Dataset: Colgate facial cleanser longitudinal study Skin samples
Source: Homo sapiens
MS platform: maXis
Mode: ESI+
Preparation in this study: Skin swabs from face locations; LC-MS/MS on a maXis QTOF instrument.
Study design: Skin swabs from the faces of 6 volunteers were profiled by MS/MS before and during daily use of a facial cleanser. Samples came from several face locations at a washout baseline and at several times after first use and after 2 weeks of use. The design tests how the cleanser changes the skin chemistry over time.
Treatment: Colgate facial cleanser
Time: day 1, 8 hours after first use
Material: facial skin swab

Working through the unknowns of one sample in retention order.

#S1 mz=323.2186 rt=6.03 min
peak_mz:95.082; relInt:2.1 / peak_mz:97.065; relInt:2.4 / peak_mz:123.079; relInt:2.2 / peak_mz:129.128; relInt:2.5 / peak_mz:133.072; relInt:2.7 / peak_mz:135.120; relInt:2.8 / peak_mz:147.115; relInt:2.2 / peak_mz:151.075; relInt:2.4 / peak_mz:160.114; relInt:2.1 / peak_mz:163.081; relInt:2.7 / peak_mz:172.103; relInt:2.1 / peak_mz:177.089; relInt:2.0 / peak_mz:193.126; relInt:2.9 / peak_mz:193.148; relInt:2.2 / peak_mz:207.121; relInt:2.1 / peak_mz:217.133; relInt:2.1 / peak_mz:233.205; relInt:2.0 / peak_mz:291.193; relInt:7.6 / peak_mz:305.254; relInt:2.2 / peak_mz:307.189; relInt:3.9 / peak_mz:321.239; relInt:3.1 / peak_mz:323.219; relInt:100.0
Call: Best ion formula, uncertain: C19H31O4+. This scan alone may not settle the call.

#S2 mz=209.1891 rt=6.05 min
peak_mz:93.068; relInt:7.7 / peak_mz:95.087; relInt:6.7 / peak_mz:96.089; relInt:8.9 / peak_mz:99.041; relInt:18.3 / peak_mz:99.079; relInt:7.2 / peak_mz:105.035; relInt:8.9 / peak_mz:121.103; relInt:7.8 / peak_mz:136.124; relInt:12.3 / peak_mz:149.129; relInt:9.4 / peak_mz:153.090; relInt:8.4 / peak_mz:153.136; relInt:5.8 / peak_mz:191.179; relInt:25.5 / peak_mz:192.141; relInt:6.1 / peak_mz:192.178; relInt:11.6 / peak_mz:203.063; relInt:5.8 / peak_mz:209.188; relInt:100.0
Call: Best ion formula, uncertain: C14H25O+. Possibly formed in the source.

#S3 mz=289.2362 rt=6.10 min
peak_mz:75.047; relInt:2.4 / peak_mz:81.038; relInt:3.0 / peak_mz:81.067; relInt:2.5 / peak_mz:95.086; relInt:16.9; ann:C7H11+ (C9H22O4 lost) / peak_mz:109.100; relInt:14.6; ann:C8H13+ (C8H20O4 lost) / peak_mz:111.117; relInt:3.3 / peak_mz:123.119; relInt:16.1 / peak_mz:127.145; relInt:2.7 / peak_mz:137.134; relInt:2.5 / peak_mz:139.111; relInt:2.6 / peak_mz:179.179; relInt:6.1; ann:C13H23+ (C3H10O4 lost) / peak_mz:197.191; relInt:43.1 / peak_mz:198.194; relInt:16.0 / peak_mz:215.204; relInt:8.1 / peak_mz:224.121; relInt:2.8 / peak_mz:241.217; relInt:2.9 / peak_mz:255.232; relInt:3.3 / peak_mz:259.125; relInt:3.1 / peak_mz:271.225; relInt:100.0; ann:C16H31O3+ (H2O lost) / peak_mz:272.225; relInt:9.8 / peak_mz:273.228; relInt:3.5 / peak_mz:289.238; relInt:4.2; ann:C16H33O4+ (precursor)
Call: A weak lead: MG 13:0, C16H32O4, [M+H]+. This scan alone may not settle the call.

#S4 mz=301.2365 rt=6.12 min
peak_mz:75.044; relInt:3.2 / peak_mz:95.085; relInt:9.8; ann:C7H11+ / peak_mz:97.102; relInt:4.4 / peak_mz:107.089; relInt:5.1 / peak_mz:109.103; relInt:9.1 / peak_mz:111.114; relInt:3.8 / peak_mz:115.074; relInt:2.9 / peak_mz:118.085; relInt:5.2 / peak_mz:121.102; relInt:20.0; ann:C9H13+ (C8H20O4 lost) / peak_mz:123.117; relInt:4.9; ann:C9H15+ (C8H18O4 lost) / peak_mz:125.098; relInt:3.2 / peak_mz:129.098; relInt:2.4 / peak_mz:135.117; relInt:11.8; ann:C10H15+ (C7H18O4 lost) / peak_mz:149.133; relInt:3.0 / peak_mz:191.179; relInt:91.9; ann:C14H23+ (C3H10O4 lost) / peak_mz:192.182; relInt:14.7 / peak_mz:209.189; relInt:100.0; ann:C14H25O+ (C3H8O3 lost) / peak_mz:210.194; relInt:18.3 / peak_mz:227.199; relInt:39.6; ann:C14H27O2+ (C3H6O2 lost) / peak_mz:283.228; relInt:40.3; ann:C17H31O3+ (H2O lost) / peak_mz:284.230; relInt:11.9 / peak_mz:301.236; relInt:42.6; ann:C17H33O4+ (precursor)
Call: A weak lead: MG 14:1, C17H32O4, [M+H]+.

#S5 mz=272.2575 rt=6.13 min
peak_mz:90.091; relInt:8.8; ann:C4H12NO+ (C12H22O lost) / peak_mz:95.082; relInt:2.1 / peak_mz:97.063; relInt:1.9 / peak_mz:109.101; relInt:3.1 / peak_mz:123.115; relInt:3.9 / peak_mz:138.090; relInt:1.9 / peak_mz:183.177; relInt:3.6 / peak_mz:184.175; relInt:2.8 / peak_mz:189.172; relInt:1.9 / peak_mz:208.213; relInt:3.0 / peak_mz:217.192; relInt:2.9 / peak_mz:218.201; relInt:1.6 / peak_mz:229.219; relInt:1.5 / peak_mz:235.210; relInt:2.7 / peak_mz:237.218; relInt:4.7 / peak_mz:240.232; relInt:100.0; ann:C15H30NO+ (CH4O lost) / peak_mz:241.233; relInt:16.3 / peak_mz:242.236; relInt:3.7 / peak_mz:253.213; relInt:2.6 / peak_mz:254.211; relInt:2.1 / peak_mz:255.231; relInt:8.1; ann:C16H31O2+ (NH3 lost) / peak_mz:272.259; relInt:60.9; ann:C16H34NO2+ (precursor)
Call: Likely N-(3-methoxypropyl)dodecanamide, CCCCCCCCCCCC(=O)NCCCOC or a close isomer (C16H33NO2, [M+H]+). Likely class: Fatty Acyls.
Structure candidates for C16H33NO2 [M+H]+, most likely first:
  N-(3-methoxypropyl)dodecanamide, CCCCCCCCCCCC(=O)NCCCOC 0.76
  other 0.24

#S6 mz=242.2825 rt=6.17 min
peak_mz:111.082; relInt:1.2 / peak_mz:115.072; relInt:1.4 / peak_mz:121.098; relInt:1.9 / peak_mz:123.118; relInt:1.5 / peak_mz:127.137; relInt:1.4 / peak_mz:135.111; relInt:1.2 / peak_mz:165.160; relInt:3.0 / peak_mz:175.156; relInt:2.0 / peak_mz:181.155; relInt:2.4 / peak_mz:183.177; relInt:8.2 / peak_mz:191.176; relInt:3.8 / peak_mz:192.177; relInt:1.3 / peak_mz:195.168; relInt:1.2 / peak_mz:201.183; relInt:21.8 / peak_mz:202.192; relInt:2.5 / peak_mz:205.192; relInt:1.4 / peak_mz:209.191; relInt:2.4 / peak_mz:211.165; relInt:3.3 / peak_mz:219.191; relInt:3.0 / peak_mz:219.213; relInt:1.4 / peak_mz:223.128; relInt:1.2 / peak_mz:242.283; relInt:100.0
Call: Best ion formula, uncertain: C16H36N+. This scan alone may not settle the call.

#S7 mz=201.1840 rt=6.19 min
peak_mz:83.048; relInt:3.6; ann:C5H7O+ (C7H18O lost) / peak_mz:95.085; relInt:8.0; ann:C7H11+ (C5H14O2 lost) / peak_mz:97.066; relInt:2.6; ann:C6H9O+ (C6H16O lost) / peak_mz:101.060; relInt:9.7; ann:C5H9O2+ (C7H16 lost) / peak_mz:103.075; relInt:2.2; ann:C5H11O2+ (C7H14 lost) / peak_mz:109.102; relInt:3.5; ann:C8H13+ (C4H12O2 lost) / peak_mz:115.072; relInt:1.8 / peak_mz:117.090; relInt:10.3; ann:C6H13O2+ (C6H12 lost) / peak_mz:118.095; relInt:3.5 / peak_mz:121.099; relInt:1.8 / peak_mz:131.101; relInt:3.1 / peak_mz:139.114; relInt:1.7 / peak_mz:149.132; relInt:4.2; ann:C11H17+ (CH8O2 lost) / peak_mz:163.146; relInt:4.6 / peak_mz:165.164; relInt:6.6; ann:C12H21+ (2 H2O lost) / peak_mz:167.138; relInt:2.0 / peak_mz:174.183; relInt:1.7 / peak_mz:181.159; relInt:3.2 / peak_mz:182.159; relInt:2.2 / peak_mz:190.016; relInt:2.7 / peak_mz:199.164; relInt:2.6 / peak_mz:201.184; relInt:100.0; ann:C12H25O2+ (precursor)
Call: Ion C12H25O2+, likely [M+H]+ of C12H24O2; structure open. This scan alone may not settle the call.
Structure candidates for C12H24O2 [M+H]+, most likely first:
  Dodecanoic acid, CCCCCCCCCCCC(=O)O 0.30
  Methyl undecanoate, CCCCCCCCCCC(=O)OC 0.04
  other 0.66

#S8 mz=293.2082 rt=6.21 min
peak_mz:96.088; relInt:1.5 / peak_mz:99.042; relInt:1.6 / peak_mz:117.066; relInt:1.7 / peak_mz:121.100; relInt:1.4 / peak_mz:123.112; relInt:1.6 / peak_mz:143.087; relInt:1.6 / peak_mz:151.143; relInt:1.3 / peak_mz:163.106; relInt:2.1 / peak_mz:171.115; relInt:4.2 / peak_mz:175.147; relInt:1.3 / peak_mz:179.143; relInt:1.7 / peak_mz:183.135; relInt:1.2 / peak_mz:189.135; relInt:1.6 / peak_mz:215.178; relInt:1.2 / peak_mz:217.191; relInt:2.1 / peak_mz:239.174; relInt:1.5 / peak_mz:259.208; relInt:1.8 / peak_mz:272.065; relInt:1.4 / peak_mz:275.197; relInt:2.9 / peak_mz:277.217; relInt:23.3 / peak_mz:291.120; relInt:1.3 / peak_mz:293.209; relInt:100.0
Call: The ion is C16H30NaO3+. This ion alone may not settle the call.
